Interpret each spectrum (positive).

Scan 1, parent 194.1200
95.0493 (rel. 2) C6H7O+ loss of C5H9NO
107.0493 (rel. 3) C7H7O+ loss of C4H9NO
120.0444 (rel. 3) C7H6NO+ loss of C4H10O
120.0809 (rel. 2)
134.0964 (rel. 3) C9H12N+ loss of C2H4O2
135.0442 (rel. 47) C8H7O2+ loss of C3H9N
162.0915 (rel. 13) C10H12NO+ loss of CH4O
170.9735 (rel. 2)
176.0709 (rel. 4)
176.1068 (rel. 3) C11H14NO+ loss of H2O
181.0722 (rel. 2)
194.1180 (rel. 100) precursor
Annotation: Ion C11H16NO2+, likely [M+H]+ of C11H15NO2; structure open. Eluted at 2.6 min.
Possible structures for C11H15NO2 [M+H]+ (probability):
1,3-Benzodioxolylbutanamine, CCC(N)Cc1ccc2c(c1)OCO2: 4%
CNC(C)Cc1cccc(C(=O)O)c1 (in silico): 3%
2-phenyl-2-(propan-2-ylamino)acetic acid, CC(C)NC(C(=O)O)c1ccccc1: 3%
none of these: 90%

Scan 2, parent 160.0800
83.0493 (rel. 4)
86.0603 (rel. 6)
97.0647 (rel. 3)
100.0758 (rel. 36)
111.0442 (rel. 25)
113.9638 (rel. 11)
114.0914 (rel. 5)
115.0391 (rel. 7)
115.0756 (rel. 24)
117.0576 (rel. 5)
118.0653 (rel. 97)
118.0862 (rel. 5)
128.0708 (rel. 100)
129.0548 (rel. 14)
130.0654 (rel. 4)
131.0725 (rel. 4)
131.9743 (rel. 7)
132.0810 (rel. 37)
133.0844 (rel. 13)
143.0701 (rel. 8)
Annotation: Fragments with one fitting formula: 114.0914 C6H12NO+, 100.0758 C5H10NO+, 86.0603 C4H8NO+. Formula: undetermined. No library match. Eluted at 2.6 min.

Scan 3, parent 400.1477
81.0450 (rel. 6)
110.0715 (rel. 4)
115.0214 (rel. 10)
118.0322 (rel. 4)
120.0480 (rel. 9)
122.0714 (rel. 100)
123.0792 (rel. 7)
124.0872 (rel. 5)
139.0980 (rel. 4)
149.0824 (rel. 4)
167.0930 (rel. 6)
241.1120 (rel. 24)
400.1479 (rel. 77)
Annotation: Fragments with one fitting formula: 167.0930 C7H11N4O+, 122.0714 C6H8N3+, 81.0450 C4H5N2+. Formula: undetermined. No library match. Eluted at 2.6 min.

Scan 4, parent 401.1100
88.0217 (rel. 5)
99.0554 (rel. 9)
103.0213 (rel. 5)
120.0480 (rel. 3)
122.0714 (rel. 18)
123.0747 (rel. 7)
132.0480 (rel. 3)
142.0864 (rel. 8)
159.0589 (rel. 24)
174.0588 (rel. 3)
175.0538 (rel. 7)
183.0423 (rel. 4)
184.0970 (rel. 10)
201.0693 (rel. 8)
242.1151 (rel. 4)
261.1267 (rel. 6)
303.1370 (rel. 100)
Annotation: Fragments with one fitting formula: 142.0864 C7H12NO2+, 122.0714 C6H8N3+, 99.0554 C4H7N2O+. Tentative formulas, best first: C19H21N4O2S2+ (score 0.31, explains 86%). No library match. Eluted at 2.6 min.

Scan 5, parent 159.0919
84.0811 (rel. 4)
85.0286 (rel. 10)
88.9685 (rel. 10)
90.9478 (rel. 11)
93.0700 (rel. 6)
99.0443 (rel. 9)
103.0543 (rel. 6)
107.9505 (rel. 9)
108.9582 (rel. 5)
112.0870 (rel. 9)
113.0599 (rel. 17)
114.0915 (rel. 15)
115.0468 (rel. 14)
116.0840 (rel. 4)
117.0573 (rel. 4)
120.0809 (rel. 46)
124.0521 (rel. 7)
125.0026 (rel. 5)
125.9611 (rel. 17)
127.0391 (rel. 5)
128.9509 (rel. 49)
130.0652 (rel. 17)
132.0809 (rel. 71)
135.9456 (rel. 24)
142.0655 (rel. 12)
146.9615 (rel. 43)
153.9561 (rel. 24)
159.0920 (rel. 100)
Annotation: Ion formula C10H11N2+; adduct and structure open. Eluted at 2.6 min.

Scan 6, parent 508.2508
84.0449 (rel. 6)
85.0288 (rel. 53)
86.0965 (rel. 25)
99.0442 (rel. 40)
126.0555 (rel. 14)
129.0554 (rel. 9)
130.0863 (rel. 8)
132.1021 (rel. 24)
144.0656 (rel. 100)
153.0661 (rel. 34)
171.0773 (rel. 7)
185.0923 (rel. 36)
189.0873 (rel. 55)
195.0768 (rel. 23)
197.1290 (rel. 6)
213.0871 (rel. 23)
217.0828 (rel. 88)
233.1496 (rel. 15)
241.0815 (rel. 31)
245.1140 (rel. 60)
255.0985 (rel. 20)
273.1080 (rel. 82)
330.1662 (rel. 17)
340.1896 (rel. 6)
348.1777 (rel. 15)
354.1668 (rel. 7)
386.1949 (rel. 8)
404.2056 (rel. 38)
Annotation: Fragments with one fitting formula: 171.0773 C7H11N2O3+, 153.0661 C7H9N2O2+, 144.0656 C6H10NO3+, 132.1021 C6H14NO2+, 130.0863 C6H12NO2+, 126.0555 C6H8NO2+, 99.0442 C5H7O2+, 86.0965 C5H12N+, 85.0288 C4H5O2+, 84.0449 C4H6NO+. Formula: undetermined. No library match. Eluted at 2.6 min.

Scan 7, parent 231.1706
79.0546 (rel. 3)
83.0493 (rel. 4) C5H7O+
86.0966 (rel. 84) C5H12N+
95.0492 (rel. 4)
97.0650 (rel. 4) C6H9O+
107.0857 (rel. 4)
109.0650 (rel. 3)
111.0443 (rel. 9) C6H7O2+
111.0808 (rel. 3)
119.0851 (rel. 3)
129.0546 (rel. 4)
132.1021 (rel. 100) C6H14NO2+ loss of C5H9NO
139.0760 (rel. 4)
151.0756 (rel. 15)
153.0546 (rel. 9)
167.0715 (rel. 7)
168.1021 (rel. 9) C9H14NO2+ loss of C2H9NO
171.0218 (rel. 4)
171.0662 (rel. 3)
185.1652 (rel. 23) C10H21N2O+ loss of CH2O2
186.1130 (rel. 12) C9H16NO3+ loss of C2H7N
196.1337 (rel. 10) C11H18NO2+ loss of H2O + NH3
199.1525 (rel. 39)
213.0037 (rel. 4)
213.1288 (rel. 3)
213.1612 (rel. 4)
214.1445 (rel. 3)
231.1716 (rel. 84) precursor
Annotation: Ion C11H23N2O3+, likely [M+H]+ of C11H22N2O3; structure open. Class: Carboxylic acids and derivatives. Eluted at 2.6 min.
Possible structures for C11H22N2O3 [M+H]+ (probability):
Valylleucine, CC(C)CC(NC(=O)C(N)C(C)C)C(=O)O: 23%
ValylIsoleucine, CCC(C)C(NC(=O)C(N)C(C)C)C(=O)O: 17%
none of these: 60%

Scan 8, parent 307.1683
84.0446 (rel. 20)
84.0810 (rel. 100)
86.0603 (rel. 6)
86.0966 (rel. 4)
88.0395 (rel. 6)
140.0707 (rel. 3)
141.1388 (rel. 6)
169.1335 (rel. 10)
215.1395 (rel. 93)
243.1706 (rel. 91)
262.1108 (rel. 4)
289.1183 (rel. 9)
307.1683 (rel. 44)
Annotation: Fragments with one fitting formula: 169.1335 C9H17N2O+, 141.1388 C8H17N2+, 88.0395 C3H6NO2+, 86.0603 C4H8NO+, 84.0810 C5H10N+, 84.0446 C4H6NO+. Tentative formulas, best first: C13H27N2O4S+ (score 0.31, explains 87%). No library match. Eluted at 2.6 min.

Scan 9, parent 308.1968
84.0448 (rel. 4)
84.0809 (rel. 100) C5H10N+
85.0650 (rel. 5) C5H9O+
98.0601 (rel. 16) C5H8NO+
101.1075 (rel. 3)
112.0754 (rel. 4) C6H10NO+
120.0809 (rel. 11) C8H10N+
124.0760 (rel. 3)
129.1024 (rel. 36) C6H13N2O+
178.0862 (rel. 4) C10H12NO2+
216.1420 (rel. 4)
230.0816 (rel. 4)
244.0954 (rel. 3)
244.1723 (rel. 6)
263.1378 (rel. 4)
285.0724 (rel. 4)
290.1036 (rel. 12)
290.1456 (rel. 5)
290.1768 (rel. 5)
291.1340 (rel. 5)
291.1693 (rel. 12)
Annotation: [M+H]+ of C16H25N3O3; a weak lead is COC(=O)C(Cc1ccccc1)NC(=O)C(N)CCCCN or something close to it. Class: Carboxylic acids and derivatives. Eluted at 2.7 min.
Possible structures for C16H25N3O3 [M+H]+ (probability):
COC(=O)C(Cc1ccccc1)NC(=O)C(N)CCCCN: 64%
2-[[(2R)-2,6-diaminohexanoyl]amino]-4-phenylbutanoic acid, NCCCCC(N)C(=O)NC(CCc1ccccc1)C(=O)O: 4%
none of these: 32%

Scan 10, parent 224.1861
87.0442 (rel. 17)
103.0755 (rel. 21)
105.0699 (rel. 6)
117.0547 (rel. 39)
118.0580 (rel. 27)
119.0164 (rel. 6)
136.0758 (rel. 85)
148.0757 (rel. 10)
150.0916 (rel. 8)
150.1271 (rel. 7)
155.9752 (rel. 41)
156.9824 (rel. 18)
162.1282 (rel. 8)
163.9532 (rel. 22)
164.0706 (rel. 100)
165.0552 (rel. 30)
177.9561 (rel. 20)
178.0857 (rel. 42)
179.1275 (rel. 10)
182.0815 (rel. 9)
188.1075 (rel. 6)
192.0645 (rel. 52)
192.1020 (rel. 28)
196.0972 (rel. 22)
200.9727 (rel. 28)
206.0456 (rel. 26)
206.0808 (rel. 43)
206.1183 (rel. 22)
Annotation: Tentative composition C10H26NO4+. This spectrum alone may not be enough to confirm it. Much of the strong signal is not assigned to this ion. Eluted at 2.7 min.

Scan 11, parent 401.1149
88.0217 (rel. 4) C3H6NS+
99.0554 (rel. 8) C4H7N2O+
103.0213 (rel. 5) C4H7OS+ from *CCSC(C)=O
132.0479 (rel. 4)
142.0864 (rel. 8) C7H12NO2+
159.0589 (rel. 23) C6H11N2OS+
174.0585 (rel. 3)
175.0538 (rel. 6) C6H11N2O2S+
183.0420 (rel. 4)
184.0970 (rel. 10) C9H14NO3+
201.0694 (rel. 7) C8H13N2O2S+
261.1268 (rel. 6) C11H21N2O3S+
303.1370 (rel. 100) C13H23N2O4S+ from *CC(C)(C)C(O)C(=O)NCCC(=O)NCCSC(C)=O
Annotation: [M+H]+ of C13H25N2O8PS, probably S-acetylphosphopantotheine, CC(=O)SCCNC(=O)CCNC(=O)C(O)C(C)(C)COP(=O)(O)O. Class: Carboxylic acids and derivatives. Eluted at 2.7 min.
Possible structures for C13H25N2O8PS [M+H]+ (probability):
S-acetylphosphopantotheine, CC(=O)SCCNC(=O)CCNC(=O)C(O)C(C)(C)COP(=O)(O)O: 70%
none of these: 30%

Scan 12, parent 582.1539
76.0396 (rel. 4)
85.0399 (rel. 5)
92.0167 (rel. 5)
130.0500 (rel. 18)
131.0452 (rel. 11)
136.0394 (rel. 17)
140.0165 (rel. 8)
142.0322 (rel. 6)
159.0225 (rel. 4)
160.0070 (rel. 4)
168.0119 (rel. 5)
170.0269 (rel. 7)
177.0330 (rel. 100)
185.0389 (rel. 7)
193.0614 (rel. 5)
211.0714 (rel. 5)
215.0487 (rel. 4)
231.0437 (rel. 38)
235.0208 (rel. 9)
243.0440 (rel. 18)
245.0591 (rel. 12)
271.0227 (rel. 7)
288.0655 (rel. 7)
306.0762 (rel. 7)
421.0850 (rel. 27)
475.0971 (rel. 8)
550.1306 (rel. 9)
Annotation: Fragments with one fitting formula: 130.0500 C5H8NO3+. Tentative formulas, best first: C28H28N3O9S+ (score 0.11, explains 100%). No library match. Eluted at 2.7 min.

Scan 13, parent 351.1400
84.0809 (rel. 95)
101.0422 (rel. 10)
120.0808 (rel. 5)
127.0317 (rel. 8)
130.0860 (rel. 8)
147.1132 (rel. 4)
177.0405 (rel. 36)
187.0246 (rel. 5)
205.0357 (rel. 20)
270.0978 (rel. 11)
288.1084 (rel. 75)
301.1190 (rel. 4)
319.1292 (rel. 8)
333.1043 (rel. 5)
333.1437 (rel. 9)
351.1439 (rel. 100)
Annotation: Fragments with one fitting formula: 130.0860 C6H12NO2+, 84.0809 C5H10N+. Formula: undetermined. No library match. Eluted at 2.7 min.

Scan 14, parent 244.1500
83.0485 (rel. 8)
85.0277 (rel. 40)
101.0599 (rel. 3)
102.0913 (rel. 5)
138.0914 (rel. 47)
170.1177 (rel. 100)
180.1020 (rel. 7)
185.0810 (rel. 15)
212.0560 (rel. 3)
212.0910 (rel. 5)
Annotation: Formula: undetermined. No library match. Eluted at 2.8 min.

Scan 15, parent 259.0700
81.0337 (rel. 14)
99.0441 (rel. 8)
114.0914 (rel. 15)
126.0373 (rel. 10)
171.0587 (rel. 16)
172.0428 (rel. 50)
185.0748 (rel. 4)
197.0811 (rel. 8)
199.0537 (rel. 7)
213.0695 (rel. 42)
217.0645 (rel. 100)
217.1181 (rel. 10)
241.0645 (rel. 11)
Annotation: Fragments with one fitting formula: 99.0441 C5H7O2+, 81.0337 C5H5O+. Formula: undetermined. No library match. Eluted at 2.8 min.

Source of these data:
Organism or sample type: Pseudo-nitzschia hasleana
Instrument: Q-Exactive
Material: culture dissolved organic matter
Extract: unfiltered
Data set: Pseudonitzschia Metabolomes
Accession: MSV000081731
